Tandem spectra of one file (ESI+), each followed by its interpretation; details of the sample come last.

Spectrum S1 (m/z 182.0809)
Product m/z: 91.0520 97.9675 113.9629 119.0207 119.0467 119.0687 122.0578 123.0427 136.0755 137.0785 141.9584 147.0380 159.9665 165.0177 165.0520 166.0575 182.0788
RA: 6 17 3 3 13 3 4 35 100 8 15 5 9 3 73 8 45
assignment: - - - - - - - [C7H7O2+] [C8H10NO+ tyrosine immonium] - - - - - - - [precursor]
C9H11NO3, seen as [M+H]+; assigned to Tyrosine, NC(Cc1ccc(O)cc1)C(=O)O. Class: Carboxylic acids and derivatives. A better scan would help confirm this. (p = 0.91). RT 35 s.
Chance of each structure for C9H11NO3 [M+H]+: Tyrosine, NC(Cc1ccc(O)cc1)C(=O)O: 91%; something else: 9%

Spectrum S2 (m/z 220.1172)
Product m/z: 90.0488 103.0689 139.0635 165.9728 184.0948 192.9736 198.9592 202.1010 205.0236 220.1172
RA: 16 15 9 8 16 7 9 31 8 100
Best ion formula, uncertain: C9H18NO5+. RT 73 s.

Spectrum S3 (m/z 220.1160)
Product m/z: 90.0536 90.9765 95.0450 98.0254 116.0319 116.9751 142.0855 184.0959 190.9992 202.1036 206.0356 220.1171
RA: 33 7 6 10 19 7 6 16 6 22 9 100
Losses from the precursor: H2O to 202.1036. Low-mass fragments fit 142.0855 C7H12NO2+, 90.0536 C3H8NO2+. Formula: undetermined. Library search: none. RT 74 s.

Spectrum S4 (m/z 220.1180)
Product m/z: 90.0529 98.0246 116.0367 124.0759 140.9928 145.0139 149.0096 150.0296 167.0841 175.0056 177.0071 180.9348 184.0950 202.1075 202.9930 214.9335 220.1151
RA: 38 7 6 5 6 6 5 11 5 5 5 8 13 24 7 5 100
The ion is C9H18NO5+. A better scan would help confirm this. RT 76 s.

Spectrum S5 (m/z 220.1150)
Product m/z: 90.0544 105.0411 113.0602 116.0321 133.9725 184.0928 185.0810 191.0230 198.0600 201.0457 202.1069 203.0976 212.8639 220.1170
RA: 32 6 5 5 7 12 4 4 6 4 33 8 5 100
Losses from the precursor: 2 H2O to 184.0928. Formula: undetermined. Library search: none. RT 80 s.

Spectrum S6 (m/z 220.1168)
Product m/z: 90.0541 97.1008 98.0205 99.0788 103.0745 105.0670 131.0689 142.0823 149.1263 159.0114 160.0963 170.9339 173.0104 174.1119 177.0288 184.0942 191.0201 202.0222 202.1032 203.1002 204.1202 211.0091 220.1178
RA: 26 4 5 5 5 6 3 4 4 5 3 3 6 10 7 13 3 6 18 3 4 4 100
Ion C9H18NO5+, likely [M+H]+ of C9H17NO5; structure open. RT 81 s.

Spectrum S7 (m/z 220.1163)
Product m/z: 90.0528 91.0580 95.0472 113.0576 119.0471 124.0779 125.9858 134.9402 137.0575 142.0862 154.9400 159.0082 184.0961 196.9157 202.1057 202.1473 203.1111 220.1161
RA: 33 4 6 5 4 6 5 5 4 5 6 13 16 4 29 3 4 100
The ion is C9H18NO5+. A better scan would help confirm this. RT 83 s.

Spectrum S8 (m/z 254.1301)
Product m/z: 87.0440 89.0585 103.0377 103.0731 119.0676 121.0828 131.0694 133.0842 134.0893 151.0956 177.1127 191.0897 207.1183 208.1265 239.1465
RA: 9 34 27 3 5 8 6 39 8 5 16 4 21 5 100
Formula: undetermined. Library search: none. RT 131 s.

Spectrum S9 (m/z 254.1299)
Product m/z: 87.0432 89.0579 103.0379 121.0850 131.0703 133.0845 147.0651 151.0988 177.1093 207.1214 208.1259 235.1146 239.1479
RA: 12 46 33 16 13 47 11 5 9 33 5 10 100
Formula: undetermined. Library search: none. RT 131 s.

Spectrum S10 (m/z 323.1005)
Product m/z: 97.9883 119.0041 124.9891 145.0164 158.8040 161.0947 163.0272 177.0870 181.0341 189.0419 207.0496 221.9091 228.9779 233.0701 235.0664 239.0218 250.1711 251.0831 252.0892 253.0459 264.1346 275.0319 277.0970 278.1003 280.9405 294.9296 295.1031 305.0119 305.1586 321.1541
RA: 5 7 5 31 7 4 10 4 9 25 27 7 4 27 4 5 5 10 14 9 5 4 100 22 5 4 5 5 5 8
assignment: - - - - - - - - - [C10H7NO3+•] - - - [C15H9N2O+] - - - - [C15H12N2O2+•] - - - [C17H13N2O2+] - - - - - - -
Best ion formula, uncertain: C18H15N2O4+. A better scan would help confirm this. (p = 0.78). RT 131 s.

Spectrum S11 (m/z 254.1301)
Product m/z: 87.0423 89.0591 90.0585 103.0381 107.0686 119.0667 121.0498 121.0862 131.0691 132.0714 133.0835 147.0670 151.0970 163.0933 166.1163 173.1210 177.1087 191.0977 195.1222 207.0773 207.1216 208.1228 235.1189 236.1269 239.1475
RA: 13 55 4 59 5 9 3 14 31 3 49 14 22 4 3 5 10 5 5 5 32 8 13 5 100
Formula: undetermined. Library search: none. RT 133 s.

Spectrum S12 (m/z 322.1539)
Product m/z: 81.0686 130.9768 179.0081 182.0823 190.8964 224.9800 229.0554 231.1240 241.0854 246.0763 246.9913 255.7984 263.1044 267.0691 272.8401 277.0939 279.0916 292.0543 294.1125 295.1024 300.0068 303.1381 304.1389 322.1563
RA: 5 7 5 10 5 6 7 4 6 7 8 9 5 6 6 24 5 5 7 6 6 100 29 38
Best ion formula, uncertain: C19H20N3O2+. A better scan would help confirm this. RT 135 s.

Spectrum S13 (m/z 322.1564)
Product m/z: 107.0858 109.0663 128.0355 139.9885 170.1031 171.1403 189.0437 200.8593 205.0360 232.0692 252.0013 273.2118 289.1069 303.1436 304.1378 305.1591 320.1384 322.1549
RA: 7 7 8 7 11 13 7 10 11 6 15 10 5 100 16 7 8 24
Best ion formula, uncertain: C19H20N3O2+. A better scan would help confirm this. RT 138 s.

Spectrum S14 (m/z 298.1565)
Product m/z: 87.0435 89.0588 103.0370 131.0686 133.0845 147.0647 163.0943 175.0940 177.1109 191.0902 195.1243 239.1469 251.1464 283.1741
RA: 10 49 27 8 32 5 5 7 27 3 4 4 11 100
Low-mass fragments fit 89.0588 C4H9O2+, 87.0435 C4H7O2+. Often a marker: 89.0588 (polyethylene glycol unit); isomers are possible. Formula: undetermined. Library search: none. RT 143 s.

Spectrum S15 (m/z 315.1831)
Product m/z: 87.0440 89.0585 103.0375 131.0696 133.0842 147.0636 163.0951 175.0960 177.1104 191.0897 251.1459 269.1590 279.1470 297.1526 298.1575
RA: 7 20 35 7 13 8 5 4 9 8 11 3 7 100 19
Likely magnesium adduct ion: MgC15H31O3S+. (p = 0.50). RT 143 s.

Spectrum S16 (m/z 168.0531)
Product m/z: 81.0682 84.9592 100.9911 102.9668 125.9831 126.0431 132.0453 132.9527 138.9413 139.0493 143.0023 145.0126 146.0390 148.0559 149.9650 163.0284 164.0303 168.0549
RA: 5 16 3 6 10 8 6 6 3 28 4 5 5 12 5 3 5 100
Low-mass fragments fit 139.0493 C6H7N2O2+. Formula: undetermined. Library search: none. RT 145 s.

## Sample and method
Sample origin: Homo sapiens
Mass spectrometer: maXis
Preparation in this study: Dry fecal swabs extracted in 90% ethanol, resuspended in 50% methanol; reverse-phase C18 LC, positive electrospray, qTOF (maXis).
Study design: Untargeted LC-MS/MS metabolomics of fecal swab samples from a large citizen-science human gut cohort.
Material: feces
Extract: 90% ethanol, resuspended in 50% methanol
Project: AmericanGut3K dataset
